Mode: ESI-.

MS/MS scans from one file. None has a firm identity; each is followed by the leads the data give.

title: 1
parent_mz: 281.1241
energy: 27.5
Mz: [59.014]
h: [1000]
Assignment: Likely formula C9H18O6 ([M+CH3COO]-, ion C11H21O8-).
Structure candidates for C9H18O6 [M+CH3COO]-, most likely first: 2-(hydroxymethyl)-6-propan-2-yloxyoxane-3,4,5-triol, CC(C)OC1OC(CO)C(O)C(O)C1O (0.11); 2,5-bis(hydroxymethyl)-2-propan-2-yloxyoxolane-3,4-diol, CC(C)OC1(CO)OC(CO)C(O)C1O (0.04); none of these (0.85)
Peak formulas, by exact mass: m/z 59.014 C2H3O2-

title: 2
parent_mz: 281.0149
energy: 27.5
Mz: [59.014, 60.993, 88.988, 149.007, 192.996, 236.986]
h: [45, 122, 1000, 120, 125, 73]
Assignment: Likely formula C8H10O11 ([M-H]-, ion C8H9O11-).
Peak formulas, by exact mass: m/z 88.988 C2HO4-; m/z 60.993 CHO3-; m/z 59.014 C2H3O2-

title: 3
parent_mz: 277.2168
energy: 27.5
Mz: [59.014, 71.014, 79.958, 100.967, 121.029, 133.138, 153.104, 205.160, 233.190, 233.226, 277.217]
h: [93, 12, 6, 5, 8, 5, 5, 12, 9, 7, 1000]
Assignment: Likely formula C18H30O2 ([M-H]-, ion C18H29O2-). Class: Fatty Acyls.
Peak formulas, by exact mass: m/z 277.217 C18H29O2- precursor; m/z 205.160 C14H21O- (C4H8O lost); m/z 121.029 C7H5O2-; m/z 71.014 C3H3O2-; m/z 59.014 C2H3O2-

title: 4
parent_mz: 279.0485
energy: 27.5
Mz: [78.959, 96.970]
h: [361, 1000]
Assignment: Tentative composition C6H16O10P-.
Peak formulas, by exact mass: m/z 96.970 H2O4P-; m/z 78.959 O3P-

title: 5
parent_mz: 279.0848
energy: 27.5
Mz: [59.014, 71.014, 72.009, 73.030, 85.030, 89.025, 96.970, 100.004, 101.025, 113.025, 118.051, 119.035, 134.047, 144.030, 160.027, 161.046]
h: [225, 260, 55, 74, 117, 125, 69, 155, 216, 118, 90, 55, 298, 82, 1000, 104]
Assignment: Fragments with one fitting formula: 161.046 C6H9O5-, 144.030 C5H6NO4-, 134.047 C5H4N5-, 119.035 C4H7O4-, 118.051 C4H8NO3-, 113.025 C5H5O3-, 101.025 C4H5O3-, 100.004 C3H2NO3-, 89.025 C3H5O3-, 85.030 C4H5O2-, 73.030 C3H5O2-, 72.009 C2H2NO2-, 71.014 C3H3O2-, 59.014 C2H3O2-.

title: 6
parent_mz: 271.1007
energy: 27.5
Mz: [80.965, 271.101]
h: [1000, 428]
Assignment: Likely formula C13H20O4S ([M-H]-, ion C13H19O4S-).
Peak formulas, by exact mass: m/z 271.101 C13H19O4S- precursor; m/z 80.965 HO3S-

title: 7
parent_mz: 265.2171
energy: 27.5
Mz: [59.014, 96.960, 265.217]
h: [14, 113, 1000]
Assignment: Tentative composition C17H29O2-.

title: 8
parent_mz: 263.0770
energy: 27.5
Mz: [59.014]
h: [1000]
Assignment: Likely formula C10H16O8 ([M-H]-, ion C10H15O8-).
Peak formulas, by exact mass: m/z 59.014 C2H3O2-

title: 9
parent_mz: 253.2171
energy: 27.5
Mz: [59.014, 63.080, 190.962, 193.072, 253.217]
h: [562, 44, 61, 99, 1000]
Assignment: Likely formula C16H30O2 ([M-H]-, ion C16H29O2-).
Structure candidates for C16H30O2 [M-H]-, most likely first: 11Z-Tetradecenyl acetate, CCC=CCCCCCCCCCCOC(C)=O (0.30); 12-methyltridec-11-enyl acetate, CC(=O)OCCCCCCCCCCC=C(C)C (0.04); 7Z-Tetradecenyl acetate, CCCCCCC=CCCCCCCOC(C)=O (0.03); none of these (0.63)
Peak formulas, by exact mass: m/z 253.217 C16H29O2- precursor; m/z 59.014 C2H3O2-

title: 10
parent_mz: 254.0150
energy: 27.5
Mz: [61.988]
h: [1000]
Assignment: Formula candidates: C7H12NO5S2-, score 0.46.

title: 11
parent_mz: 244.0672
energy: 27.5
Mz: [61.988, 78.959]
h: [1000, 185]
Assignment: Tentative composition C6H14NO9-.

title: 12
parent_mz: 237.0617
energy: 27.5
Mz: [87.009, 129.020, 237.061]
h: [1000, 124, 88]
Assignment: Tentatively O=C(O)C(=O)CC(O)C(O)C(O)C(O)CO (C8H14O8, [M-H]-).
Structure candidates for C8H14O8 [M-H]-, most likely first: O=C(O)C(=O)CC(O)C(O)C(O)C(O)CO (0.52); 3-Deoxy-manno-oct-2-ulosonic acid, O=C(O)C1(O)CC(O)C(O)C(C(O)CO)O1 (0.26); none of these (0.22)
Peak formulas, by exact mass: m/z 237.061 C8H13O8- precursor; m/z 129.020 C5H5O4-; m/z 87.009 C3H3O3-

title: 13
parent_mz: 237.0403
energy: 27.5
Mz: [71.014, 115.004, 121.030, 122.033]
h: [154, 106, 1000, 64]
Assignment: Tentatively 2-(benzoyloxy)butanedioic acid, O=C(O)CC(OC(=O)c1ccccc1)C(=O)O (C11H10O6, [M-H]-). Class: Benzene and substituted derivatives.
Structure candidates for C11H10O6 [M-H]-, most likely first: 2-(benzoyloxy)butanedioic acid, O=C(O)CC(OC(=O)c1ccccc1)C(=O)O (0.70); none of these (0.30)
Peak formulas, by exact mass: m/z 121.030 C7H5O2-; m/z 115.004 C4H3O4-; m/z 71.014 C3H3O2-

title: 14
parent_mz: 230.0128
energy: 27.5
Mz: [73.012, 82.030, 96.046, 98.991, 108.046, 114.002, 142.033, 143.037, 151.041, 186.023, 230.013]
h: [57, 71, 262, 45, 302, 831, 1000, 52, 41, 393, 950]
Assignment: Tentatively O=C(O)C1CSC2(C(=O)O)CCC(=O)N12 (C8H9NO5S, [M-H]-). Class: Carboxylic acids and derivatives.
Structure candidates for C8H9NO5S [M-H]-, most likely first: O=C(O)C1CSC2(C(=O)O)CCC(=O)N12 (0.54); none of these (0.46)
Peak formulas, by exact mass: m/z 230.013 C8H8NO5S- precursor; m/z 186.023 C7H8NO3S- (CO2 lost); m/z 151.041 C8H7O3- (HNO2S lost); m/z 142.033 C6H8NOS- (C2O4 lost); m/z 114.002 C4H4NOS-; m/z 108.046 C6H6NO-; m/z 98.991 C4H3OS-; m/z 96.046 C5H6NO-; m/z 82.030 C4H4NO-; m/z 73.012 C3H5S-

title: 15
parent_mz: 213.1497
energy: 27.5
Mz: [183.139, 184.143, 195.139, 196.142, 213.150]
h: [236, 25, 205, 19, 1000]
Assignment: Likely formula C12H22O3 ([M-H]-, ion C12H21O3-).
Peak formulas, by exact mass: m/z 213.150 C12H21O3- precursor; m/z 195.139 C12H19O2- (H2O lost); m/z 183.139 C11H19O2- (CH2O lost)
